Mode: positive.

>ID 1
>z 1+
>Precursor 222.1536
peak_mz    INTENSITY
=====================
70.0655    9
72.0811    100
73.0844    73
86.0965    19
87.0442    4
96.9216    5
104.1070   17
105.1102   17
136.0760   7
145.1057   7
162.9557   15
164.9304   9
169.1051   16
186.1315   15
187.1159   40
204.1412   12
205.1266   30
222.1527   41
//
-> Composition C9H21N2O4+; not identified further. The selected precursor is its M+1 isotope peak. tR 0.3 min.

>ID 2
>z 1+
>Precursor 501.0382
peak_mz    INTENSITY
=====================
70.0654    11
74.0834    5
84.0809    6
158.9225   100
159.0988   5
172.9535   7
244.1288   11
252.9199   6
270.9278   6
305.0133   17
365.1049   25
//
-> Low-mass fragments fit 84.0809 C5H10N+, 70.0654 C4H8N+. No formula scored well. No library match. tR 0.4 min.

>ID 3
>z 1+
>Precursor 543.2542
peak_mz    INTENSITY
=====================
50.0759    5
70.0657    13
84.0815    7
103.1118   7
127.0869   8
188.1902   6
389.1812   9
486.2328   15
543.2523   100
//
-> Likely formula C24H36N6O7 ([M+Na]+, ion C24H36N6NaO7+). This ion alone may not settle the call. Estimated probability 0.83. tR 0.5 min.
Peaks: 543.2523 C24H36N6NaO7+ precursor; 486.2328 C22H33N5NaO6+ (loss of C2H3NO); 127.0869 C6H11N2O+; 103.1118 C6H15O+; 84.0815 C5H10N+; 70.0657 C4H8N+

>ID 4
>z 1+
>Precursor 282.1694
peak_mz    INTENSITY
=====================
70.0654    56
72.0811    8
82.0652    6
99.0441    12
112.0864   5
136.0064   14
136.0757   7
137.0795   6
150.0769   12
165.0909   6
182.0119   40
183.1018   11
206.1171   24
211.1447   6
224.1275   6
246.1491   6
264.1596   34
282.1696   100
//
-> Likely formula C15H23NO4 ([M+H]+, ion C15H24NO4+). Estimated probability 0.84. tR 0.6 min.
Chance of each structure for C15H23NO4 [M+H]+: ethyl 4-[bis(2-hydroxypropyl)amino]benzoate, CCOC(=O)c1ccc(N(CC(C)O)CC(C)O)cc1, p=46%; 1-methyl-4-(2,4,6-trimethoxyphenyl)piperidin-3-ol, COc1cc(OC)c(C2CCN(C)CC2O)c(OC)c1, p=6%; something else, p=48%
Peaks: 282.1696 C15H24NO4+ precursor; 264.1596 C15H22NO3+ (loss of H2O); 246.1491 C15H20NO2+ (loss of 2 H2O); 224.1275 C12H18NO3+ (loss of C3H6O); 206.1171 C12H16NO2+ (loss of C3H8O2); 183.1018 C10H15O3+ (loss of C5H9NO); 165.0909 C10H13O2+; 150.0769 C5H12NO4+; 136.0757 C8H10NO+; 99.0441 C5H7O2+; 82.0652 C5H8N+; 72.0811 C4H10N+; 70.0654 C4H8N+

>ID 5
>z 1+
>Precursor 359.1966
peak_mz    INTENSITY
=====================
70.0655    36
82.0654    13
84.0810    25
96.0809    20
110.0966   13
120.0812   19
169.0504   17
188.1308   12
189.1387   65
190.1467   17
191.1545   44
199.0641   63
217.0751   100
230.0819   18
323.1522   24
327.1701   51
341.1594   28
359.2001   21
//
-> Best ion formula, uncertain: C20H27N2O4+. Estimated probability 0.70. tR 0.8 min.
Peaks: 359.2001 C20H27N2O4+ precursor; 327.1701 C19H23N2O3+ (loss of CH4O); 323.1522 C20H21NO3+•; 230.0819 C13H12NO3+; 191.1545 C12H19N2+; 190.1467 C12H18N2+•; 189.1387 C12H17N2+; 188.1308 C12H16N2+•; 169.0504 C8H9O4+; 120.0812 C8H10N+; 110.0966 C7H12N+; 96.0809 C6H10N+; 84.0810 C5H10N+; 82.0654 C5H8N+; 70.0655 C4H8N+

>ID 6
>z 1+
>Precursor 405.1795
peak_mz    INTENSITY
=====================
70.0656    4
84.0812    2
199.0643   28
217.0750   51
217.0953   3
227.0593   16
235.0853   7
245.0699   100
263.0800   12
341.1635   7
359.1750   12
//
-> Mass differences fit CH2O2 to 359.1750. Candidate ion formulas, none certain: C16H29N4O6S+ (score 0.14, explains 92%). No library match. tR 0.8 min.

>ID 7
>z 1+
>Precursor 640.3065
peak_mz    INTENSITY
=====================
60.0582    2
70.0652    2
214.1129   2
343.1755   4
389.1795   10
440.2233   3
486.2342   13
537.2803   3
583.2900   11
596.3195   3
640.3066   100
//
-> Likely formula C29H43N7O8 ([M+Na]+, ion C29H43N7NaO8+). This ion alone may not settle the call. Estimated probability 0.88. tR 0.8 min.
Peaks: 640.3066 C29H43N7NaO8+ precursor; 583.2900 C29H39N6O7+ (loss of H4NNaO); 440.2233 C16H31N7NaO6+; 70.0652 C4H8N+

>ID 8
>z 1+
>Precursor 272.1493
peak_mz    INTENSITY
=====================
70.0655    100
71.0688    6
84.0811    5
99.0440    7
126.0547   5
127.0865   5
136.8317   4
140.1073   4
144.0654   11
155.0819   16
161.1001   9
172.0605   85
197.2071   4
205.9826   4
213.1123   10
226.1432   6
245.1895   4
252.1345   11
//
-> Likely formula C13H21NO5 ([M+H]+, ion C13H22NO5+). Estimated probability 0.89. tR 1.0 min.
Peaks: 226.1432 C12H20NO3+ (loss of CH2O2); 213.1123 C11H17O4+ (loss of C2H5NO); 172.0605 C7H10NO4+; 144.0654 C6H10NO3+; 140.1073 C8H14NO+; 126.0547 C6H8NO2+; 99.0440 C5H7O2+; 84.0811 C5H10N+; 70.0655 C4H8N+

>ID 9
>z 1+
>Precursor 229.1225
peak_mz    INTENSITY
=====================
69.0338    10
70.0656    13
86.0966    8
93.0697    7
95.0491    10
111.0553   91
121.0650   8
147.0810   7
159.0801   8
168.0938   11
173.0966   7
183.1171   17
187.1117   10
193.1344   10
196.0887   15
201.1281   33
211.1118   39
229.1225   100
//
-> Mass differences fit H2O to 211.1118, CO to 201.1281, C2H2O to 187.1117, CH2O2 to 183.1171. Low-mass fragments fit 121.0650 C8H9O+, 95.0491 C6H7O+, 93.0697 C7H9+, 86.0966 C5H12N+, 70.0656 C4H8N+, 69.0338 C4H5O+. No formula scored well. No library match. tR 1.3 min.

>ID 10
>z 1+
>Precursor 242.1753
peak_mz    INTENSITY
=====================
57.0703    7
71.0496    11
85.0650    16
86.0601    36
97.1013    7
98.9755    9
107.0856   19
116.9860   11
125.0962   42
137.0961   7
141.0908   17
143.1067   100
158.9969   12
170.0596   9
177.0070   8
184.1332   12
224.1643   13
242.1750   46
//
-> Best ion formula, uncertain: C13H24NO3+. Estimated probability 0.53. tR 1.5 min.
Peaks: 242.1750 C13H24NO3+ precursor; 224.1643 C13H22NO2+ (loss of H2O); 184.1332 C10H18NO2+ (loss of C3H6O); 143.1067 C8H15O2+ (loss of C5H9NO); 141.0908 C8H13O2+; 137.0961 C9H13O+; 125.0962 C8H13O+; 107.0856 C8H11+; 97.1013 C7H13+; 86.0601 C4H8NO+; 85.0650 C5H9O+; 71.0496 C4H7O+; 57.0703 C4H9+

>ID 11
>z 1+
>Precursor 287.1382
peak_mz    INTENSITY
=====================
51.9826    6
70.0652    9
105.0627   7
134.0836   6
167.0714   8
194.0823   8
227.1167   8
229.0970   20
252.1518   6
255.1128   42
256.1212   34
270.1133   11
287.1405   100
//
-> Mass differences fit CH4O to 255.1128, C2H4O2 to 227.1167. Candidate ion formulas, none certain: C16H19N2O3+ (score 0.88, explains 62%). If right, neutral C16H18N2O3, [M+H]+. Under C16H19N2O3+: peaks explained: 270.1133 C16H16NO3+, 255.1128 C15H15N2O2+, 229.0970 C13H13N2O2+, 167.0714 C9H11O3+, 70.0652 C4H8N+. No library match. tR 1.6 min.

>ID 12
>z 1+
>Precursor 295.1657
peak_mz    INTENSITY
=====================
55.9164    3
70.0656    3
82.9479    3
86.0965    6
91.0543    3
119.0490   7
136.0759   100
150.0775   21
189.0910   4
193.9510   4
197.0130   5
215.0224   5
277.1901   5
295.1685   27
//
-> Likely formula C15H22N2O4 ([M+H]+, ion C15H23N2O4+). Likely class: Carboxylic acids and derivatives. Estimated probability 0.97. tR 1.7 min.
Chance of each structure for C15H22N2O4 [M+H]+: H-Tyr-Ile-OH, CCC(C)C(NC(=O)C(N)Cc1ccc(O)cc1)C(=O)O, p=23%; H-Tyr-Leu-OH, CC(C)CC(NC(=O)C(N)Cc1ccc(O)cc1)C(=O)O, p=12%; something else, p=65%
Peaks: 295.1685 C15H23N2O4+ precursor; 136.0759 C8H10NO+; 119.0490 C8H7O+; 86.0965 C5H12N+

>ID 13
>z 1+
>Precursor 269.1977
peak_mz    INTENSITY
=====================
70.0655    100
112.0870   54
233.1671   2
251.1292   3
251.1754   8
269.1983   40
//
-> Low-mass fragments fit 112.0870 C5H10N3+, 70.0655 C4H8N+. Candidate ion formulas, none certain: C13H25N4O2+ (score 0.30, explains 62%). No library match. tR 1.9 min.

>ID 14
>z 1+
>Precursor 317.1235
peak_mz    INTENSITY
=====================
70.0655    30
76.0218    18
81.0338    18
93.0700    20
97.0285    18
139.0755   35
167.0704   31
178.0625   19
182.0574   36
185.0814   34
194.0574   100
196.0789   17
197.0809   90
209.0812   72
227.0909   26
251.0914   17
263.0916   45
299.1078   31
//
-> Mass differences fit 3 H2O to 263.0916, C5H8O4 to 185.0814. Low-mass fragments fit 97.0285 C5H5O2+, 93.0700 C7H9+, 81.0338 C5H5O+, 70.0655 C4H8N+. No formula scored well. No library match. tR 2.1 min.

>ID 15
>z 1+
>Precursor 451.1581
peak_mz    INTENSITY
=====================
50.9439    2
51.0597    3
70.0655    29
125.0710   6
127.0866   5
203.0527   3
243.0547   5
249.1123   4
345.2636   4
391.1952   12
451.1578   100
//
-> Low-mass fragments fit 127.0866 C6H11N2O+, 125.0710 C6H9N2O+, 70.0655 C4H8N+. No formula scored well. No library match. tR 2.2 min.

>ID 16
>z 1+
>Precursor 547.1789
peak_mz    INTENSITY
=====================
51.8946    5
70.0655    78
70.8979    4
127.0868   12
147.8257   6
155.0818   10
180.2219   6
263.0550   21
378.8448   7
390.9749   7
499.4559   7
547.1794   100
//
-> Low-mass fragments fit 155.0818 C7H11N2O2+, 127.0868 C6H11N2O+, 70.0655 C4H8N+. Candidate ion formulas, none certain: C22H31N2O14+ (score 0.09, explains 54%). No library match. tR 2.2 min.

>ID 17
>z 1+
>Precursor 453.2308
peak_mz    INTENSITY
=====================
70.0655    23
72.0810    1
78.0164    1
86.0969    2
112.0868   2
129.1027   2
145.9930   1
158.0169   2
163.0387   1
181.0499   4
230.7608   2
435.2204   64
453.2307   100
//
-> Mass differences fit H2O to 435.2204. Low-mass fragments fit 70.0655 C4H8N+. No formula scored well. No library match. tR 2.4 min.

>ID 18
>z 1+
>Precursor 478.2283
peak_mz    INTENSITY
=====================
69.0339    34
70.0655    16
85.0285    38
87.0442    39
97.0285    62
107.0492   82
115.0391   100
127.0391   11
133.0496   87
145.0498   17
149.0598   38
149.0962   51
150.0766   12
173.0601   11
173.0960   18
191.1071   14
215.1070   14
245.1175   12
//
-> [M+NH4]+ of C21H32O11; a weak lead is CC(CCc1ccc(O)cc1)OC1OC(COC2OCC(O)(CO)C2O)C(O)C(O)C1O or something close to it. Estimated probability 0.62. tR 2.5 min.
Chance of each structure for C21H32O11 [M+NH4]+: CC(CCc1ccc(O)cc1)OC1OC(COC2OCC(O)(CO)C2O)C(O)C(O)C1O, p=62%; CC(CCc1ccc(O)cc1)OC1OC(COC2OC(CO)C(O)C2O)C(O)C(O)C1O, p=6%; CC(CCc1ccc(O)cc1)OC1OC(COC2OCC(O)C(O)C2O)C(O)C(O)C1O, p=3%; something else, p=29%
Peaks: 245.1175 C15H17O3+; 215.1070 C14H15O2+; 191.1071 C12H15O2+; 173.0960 C12H13O+; 173.0601 C11H9O2+; 150.0766 C5H12NO4+; 149.0962 C10H13O+; 149.0598 C9H9O2+; 145.0498 C6H9O4+; 133.0496 C5H9O4+; 127.0391 C6H7O3+; 115.0391 C5H7O3+; 107.0492 C7H7O+; 97.0285 C5H5O2+; 87.0442 C4H7O2+; 85.0285 C4H5O2+; 69.0339 C4H5O+

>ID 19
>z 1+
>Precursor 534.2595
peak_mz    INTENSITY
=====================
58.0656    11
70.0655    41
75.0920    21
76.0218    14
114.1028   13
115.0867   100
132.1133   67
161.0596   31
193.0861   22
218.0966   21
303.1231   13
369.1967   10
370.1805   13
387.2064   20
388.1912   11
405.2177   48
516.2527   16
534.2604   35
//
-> Mass differences fit C5H7NO3 to 405.2177. Candidate ion formulas, none certain: C30H36N3O6+ (score 0.69, explains 85%); C22H40N5O8S+ (score 0.25, explains 93%). If right, neutral C30H35N3O6, [M+H]+. Under C30H36N3O6+: fragment formulas: 405.2177 C25H29N2O3+, 388.1912 C25H26NO3+, 387.2064 C25H27N2O2+, 370.1805 C25H24NO2+, 369.1967 C25H25N2O+, 303.1231 C17H19O5+, 218.0966 C16H12N+, 193.0861 C11H13O3+, 161.0596 C10H9O2+, 132.1133 C5H14N3O+, 115.0867 C5H11N2O+, 114.1028 C5H12N3+, 75.0920 C3H11N2+, 70.0655 C4H8N+, 58.0656 C3H8N+. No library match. tR 2.5 min.

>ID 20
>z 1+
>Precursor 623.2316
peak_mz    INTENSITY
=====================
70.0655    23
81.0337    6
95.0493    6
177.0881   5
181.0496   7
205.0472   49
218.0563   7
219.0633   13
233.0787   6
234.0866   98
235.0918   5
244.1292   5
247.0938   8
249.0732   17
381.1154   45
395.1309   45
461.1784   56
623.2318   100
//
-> Mass differences fit C6H10O5 to 461.1784. Low-mass fragments fit 95.0493 C6H7O+, 81.0337 C5H5O+, 70.0655 C4H8N+. No formula scored well. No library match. tR 2.6 min.

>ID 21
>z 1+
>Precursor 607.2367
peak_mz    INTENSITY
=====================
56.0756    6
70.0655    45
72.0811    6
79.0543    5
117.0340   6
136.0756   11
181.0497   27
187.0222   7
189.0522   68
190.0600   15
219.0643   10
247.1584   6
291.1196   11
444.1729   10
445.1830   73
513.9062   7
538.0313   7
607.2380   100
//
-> Mass differences fit C6H10O5 to 445.1830. Low-mass fragments fit 136.0756 C8H10NO+, 79.0543 C6H7+, 72.0811 C4H10N+, 70.0655 C4H8N+. No formula scored well. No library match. tR 2.6 min.

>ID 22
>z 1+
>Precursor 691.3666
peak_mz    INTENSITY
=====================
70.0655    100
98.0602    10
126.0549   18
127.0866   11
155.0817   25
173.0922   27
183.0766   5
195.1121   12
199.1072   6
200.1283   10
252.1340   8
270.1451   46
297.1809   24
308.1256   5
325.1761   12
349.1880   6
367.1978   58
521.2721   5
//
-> Low-mass fragments fit 173.0922 C7H13N2O3+, 155.0817 C7H11N2O2+, 127.0866 C6H11N2O+, 126.0549 C6H8NO2+, 98.0602 C5H8NO+, 70.0655 C4H8N+. No formula scored well. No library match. tR 2.8 min.

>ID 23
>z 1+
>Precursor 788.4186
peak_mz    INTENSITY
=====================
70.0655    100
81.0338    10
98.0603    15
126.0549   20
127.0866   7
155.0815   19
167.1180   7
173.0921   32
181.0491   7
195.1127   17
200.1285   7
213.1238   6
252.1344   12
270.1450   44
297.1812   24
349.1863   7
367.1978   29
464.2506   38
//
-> Low-mass fragments fit 173.0921 C7H13N2O3+, 167.1180 C9H15N2O+, 155.0815 C7H11N2O2+, 127.0866 C6H11N2O+, 126.0549 C6H8NO2+, 98.0603 C5H8NO+, 81.0338 C5H5O+, 70.0655 C4H8N+. No formula scored well. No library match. tR 2.8 min.

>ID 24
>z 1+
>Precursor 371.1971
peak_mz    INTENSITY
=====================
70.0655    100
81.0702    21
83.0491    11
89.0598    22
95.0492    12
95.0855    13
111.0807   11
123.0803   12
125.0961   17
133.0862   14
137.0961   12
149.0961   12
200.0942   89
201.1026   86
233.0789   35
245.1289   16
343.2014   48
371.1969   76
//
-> Best ion formula, uncertain: C21H27N2O4+. Estimated probability 0.52. tR 3.5 min.
Peaks: 371.1969 C21H27N2O4+ precursor; 343.2014 C20H27N2O3+ (loss of CO); 245.1289 C14H17N2O2+; 201.1026 C12H13N2O+; 200.0942 C12H12N2O+•; 149.0961 C10H13O+; 137.0961 C9H13O+; 125.0961 C8H13O+; 123.0803 C8H11O+; 111.0807 C7H11O+; 95.0855 C7H11+; 95.0492 C6H7O+; 83.0491 C5H7O+; 81.0702 C6H9+; 70.0655 C4H8N+

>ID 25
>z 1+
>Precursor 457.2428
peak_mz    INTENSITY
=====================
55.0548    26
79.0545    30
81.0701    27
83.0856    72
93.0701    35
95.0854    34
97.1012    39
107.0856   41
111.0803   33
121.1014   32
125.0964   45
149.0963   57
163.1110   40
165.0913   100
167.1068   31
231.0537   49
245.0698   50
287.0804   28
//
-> Low-mass fragments fit 165.0913 C10H13O2+, 149.0963 C10H13O+, 125.0964 C8H13O+, 121.1014 C9H13+, 111.0803 C7H11O+, 107.0856 C8H11+, 97.1012 C7H13+, 95.0854 C7H11+, 93.0701 C7H9+, 83.0856 C6H11+, 81.0701 C6H9+, 79.0545 C6H7+, 55.0548 C4H7+. No formula scored well. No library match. tR 3.7 min.

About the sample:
Organism or sample type: Homo sapiens
Instrument: Q Exactive
Study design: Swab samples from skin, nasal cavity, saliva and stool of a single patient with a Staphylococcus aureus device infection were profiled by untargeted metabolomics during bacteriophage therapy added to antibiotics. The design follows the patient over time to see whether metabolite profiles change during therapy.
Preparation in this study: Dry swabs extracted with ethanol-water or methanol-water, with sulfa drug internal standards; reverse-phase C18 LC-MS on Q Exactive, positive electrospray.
Clinical group: Staphylococcus aureus device infection
Time: day 6
Material: saliva swab
Treatment: bacteriophage therapy with antibiotics
Extract: methanol-water (4:1)
Method: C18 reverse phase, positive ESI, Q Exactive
Title: Bacteriophage
Keywords: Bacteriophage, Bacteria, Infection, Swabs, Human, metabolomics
